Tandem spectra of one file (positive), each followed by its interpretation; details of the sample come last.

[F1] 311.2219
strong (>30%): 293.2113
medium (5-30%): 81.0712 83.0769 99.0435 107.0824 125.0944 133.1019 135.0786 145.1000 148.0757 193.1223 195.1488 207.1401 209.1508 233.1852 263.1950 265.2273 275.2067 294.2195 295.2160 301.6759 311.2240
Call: Ion formula probably C18H31O4+. Eluted at 254 s.

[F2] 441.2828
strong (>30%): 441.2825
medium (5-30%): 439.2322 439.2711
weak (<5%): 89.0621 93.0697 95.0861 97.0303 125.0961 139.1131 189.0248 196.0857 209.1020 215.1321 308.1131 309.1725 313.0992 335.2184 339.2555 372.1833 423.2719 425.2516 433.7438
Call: Mass differences fit H2O to 423.2719. Low-mass fragments fit 125.0961 C8H13O+, 93.0697 C7H9+. Eluted at 248 s.

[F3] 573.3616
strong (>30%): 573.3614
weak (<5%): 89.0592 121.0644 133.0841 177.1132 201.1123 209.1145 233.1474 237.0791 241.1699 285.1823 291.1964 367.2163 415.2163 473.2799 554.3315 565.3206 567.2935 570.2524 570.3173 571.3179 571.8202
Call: Low-mass fragments fit 121.0644 C8H9O+, 89.0592 C4H9O2+. Eluted at 254 s.

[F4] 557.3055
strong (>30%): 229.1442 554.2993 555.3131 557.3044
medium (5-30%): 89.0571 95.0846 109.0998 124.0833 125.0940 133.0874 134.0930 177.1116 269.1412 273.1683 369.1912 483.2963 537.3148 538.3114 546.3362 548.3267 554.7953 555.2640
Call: Ion formula probably C30H46NaO8+. Another ion of the same compound would help confirm this. Eluted at 246 s.

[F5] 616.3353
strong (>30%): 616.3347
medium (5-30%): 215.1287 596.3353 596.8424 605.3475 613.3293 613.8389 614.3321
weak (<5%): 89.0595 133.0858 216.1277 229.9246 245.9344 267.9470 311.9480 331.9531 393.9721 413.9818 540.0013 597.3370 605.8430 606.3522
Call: Low-mass fragments fit 133.0858 C6H13O3+, 89.0595 C4H9O2+. Eluted at 238 s.

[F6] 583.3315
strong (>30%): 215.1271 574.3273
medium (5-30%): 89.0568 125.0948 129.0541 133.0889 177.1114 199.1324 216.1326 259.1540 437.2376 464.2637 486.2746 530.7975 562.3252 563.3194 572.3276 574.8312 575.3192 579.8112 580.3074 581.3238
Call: Low-mass fragments fit 129.0541 C6H9O3+. Eluted at 238 s.

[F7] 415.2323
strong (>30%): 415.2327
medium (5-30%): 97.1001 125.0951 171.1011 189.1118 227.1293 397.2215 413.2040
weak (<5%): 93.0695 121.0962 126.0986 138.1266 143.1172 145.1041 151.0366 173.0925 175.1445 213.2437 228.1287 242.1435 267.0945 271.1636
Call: Ion formula probably C21H35O8+. A better scan would help confirm this. Eluted at 252 s.

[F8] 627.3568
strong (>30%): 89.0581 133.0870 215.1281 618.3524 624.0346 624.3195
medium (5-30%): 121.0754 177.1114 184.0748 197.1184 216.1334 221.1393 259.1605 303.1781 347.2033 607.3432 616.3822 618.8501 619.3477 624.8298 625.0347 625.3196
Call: Low-mass fragments fit 121.0754 C7H9N2+. Eluted at 240 s.

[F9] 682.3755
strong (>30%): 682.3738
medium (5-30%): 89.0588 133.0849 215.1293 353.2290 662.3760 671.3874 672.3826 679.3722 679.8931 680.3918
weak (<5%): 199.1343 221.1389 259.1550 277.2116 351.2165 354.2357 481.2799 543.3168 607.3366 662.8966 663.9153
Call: Low-mass fragments fit 89.0588 C4H9O2+. Eluted at 242 s.

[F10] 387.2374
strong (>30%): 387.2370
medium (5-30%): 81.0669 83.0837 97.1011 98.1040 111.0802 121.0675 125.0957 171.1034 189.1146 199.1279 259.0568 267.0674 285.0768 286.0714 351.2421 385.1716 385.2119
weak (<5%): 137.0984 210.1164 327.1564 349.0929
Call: Ion formula probably C20H35O7+. A better scan would help confirm this. Eluted at 242 s.

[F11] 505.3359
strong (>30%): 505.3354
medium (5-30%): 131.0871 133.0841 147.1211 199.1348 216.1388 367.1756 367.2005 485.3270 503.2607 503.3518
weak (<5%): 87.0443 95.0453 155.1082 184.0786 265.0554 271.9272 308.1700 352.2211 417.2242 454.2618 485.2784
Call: Composition C24H50NaO9+; not identified further. Another ion of the same compound would help confirm this. Eluted at 253 s.

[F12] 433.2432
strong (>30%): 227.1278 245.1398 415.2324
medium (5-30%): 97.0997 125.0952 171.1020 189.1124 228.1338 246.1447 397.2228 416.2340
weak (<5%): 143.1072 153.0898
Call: Ion formula probably C21H37O9+. A better scan would help confirm this. Eluted at 248 s.

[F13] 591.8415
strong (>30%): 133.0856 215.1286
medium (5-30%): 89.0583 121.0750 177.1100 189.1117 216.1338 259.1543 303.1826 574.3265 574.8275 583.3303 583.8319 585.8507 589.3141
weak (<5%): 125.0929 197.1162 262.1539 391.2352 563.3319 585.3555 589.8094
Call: Low-mass fragments fit 133.0856 C6H13O3+, 121.0750 C7H9N2+. Eluted at 238 s.

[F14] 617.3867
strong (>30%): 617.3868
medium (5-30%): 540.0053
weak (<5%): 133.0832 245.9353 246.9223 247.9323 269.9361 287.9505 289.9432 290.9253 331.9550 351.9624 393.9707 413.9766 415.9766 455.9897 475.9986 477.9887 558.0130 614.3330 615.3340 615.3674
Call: Ion formula probably C30H58NaO11+. A better scan would help confirm this. Eluted at 256 s.

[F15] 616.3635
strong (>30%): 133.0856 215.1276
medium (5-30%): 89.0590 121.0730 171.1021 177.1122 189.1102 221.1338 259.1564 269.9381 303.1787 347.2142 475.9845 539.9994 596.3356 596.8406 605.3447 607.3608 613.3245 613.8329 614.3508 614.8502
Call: Low-mass fragments fit 133.0856 C6H13O3+, 89.0590 C4H9O2+. Eluted at 240 s.

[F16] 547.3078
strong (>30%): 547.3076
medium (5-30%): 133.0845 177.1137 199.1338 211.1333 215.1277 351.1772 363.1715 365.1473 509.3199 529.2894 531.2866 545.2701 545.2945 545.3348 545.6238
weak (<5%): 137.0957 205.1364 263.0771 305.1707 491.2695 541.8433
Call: Low-mass fragments fit 137.0957 C9H13O+. Eluted at 249 s.

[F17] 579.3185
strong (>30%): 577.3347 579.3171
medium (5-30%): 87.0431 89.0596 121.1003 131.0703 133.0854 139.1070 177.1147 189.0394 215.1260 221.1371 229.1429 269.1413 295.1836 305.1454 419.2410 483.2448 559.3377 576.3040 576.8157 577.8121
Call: Low-mass fragments fit 133.0854 C6H13O3+, 131.0703 C6H11O3+, 121.1003 C9H13+, 89.0596 C4H9O2+, 87.0431 C4H7O2+. Eluted at 247 s.

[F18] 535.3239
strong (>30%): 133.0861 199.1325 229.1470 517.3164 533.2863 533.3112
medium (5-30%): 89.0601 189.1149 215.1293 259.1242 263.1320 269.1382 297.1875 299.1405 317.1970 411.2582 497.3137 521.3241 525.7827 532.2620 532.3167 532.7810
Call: Ion formula probably C30H47O8+. A better scan would help confirm this. Eluted at 246 s.

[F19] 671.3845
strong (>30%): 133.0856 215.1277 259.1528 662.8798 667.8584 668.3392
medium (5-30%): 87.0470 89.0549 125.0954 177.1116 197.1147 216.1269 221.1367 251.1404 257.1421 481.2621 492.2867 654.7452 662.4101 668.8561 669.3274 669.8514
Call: Low-mass fragments fit 133.0856 C6H13O3+, 125.0954 C8H13O+. Eluted at 243 s.

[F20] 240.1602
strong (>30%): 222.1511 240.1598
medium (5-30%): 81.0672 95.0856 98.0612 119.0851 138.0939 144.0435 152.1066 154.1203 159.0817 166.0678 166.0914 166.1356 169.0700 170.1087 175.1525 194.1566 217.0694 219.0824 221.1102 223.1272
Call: Composition C13H22NO3+; not identified further. A better scan would help confirm this. Eluted at 246 s.

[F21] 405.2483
strong (>30%): 387.2371 [C20H35O7+ (H2O lost)]
medium (5-30%): 97.0988 125.0947 [C8H13O+] 171.1007 [C9H15O3+] 189.1106 [C9H17O4+] 217.1427 [C11H21O4+] 227.1277 [C12H19O4+] 245.1383 [C12H21O5+] 369.2274 388.2418
weak (<5%): 107.0840
Call: Ion formula probably C20H37O8+. Eluted at 241 s.

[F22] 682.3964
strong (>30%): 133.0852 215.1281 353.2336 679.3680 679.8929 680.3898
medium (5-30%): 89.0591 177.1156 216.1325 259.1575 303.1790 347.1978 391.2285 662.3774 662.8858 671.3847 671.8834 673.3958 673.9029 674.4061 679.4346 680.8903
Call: Low-mass fragments fit 133.0852 C6H13O3+, 89.0591 C4H9O2+. Eluted at 243 s.
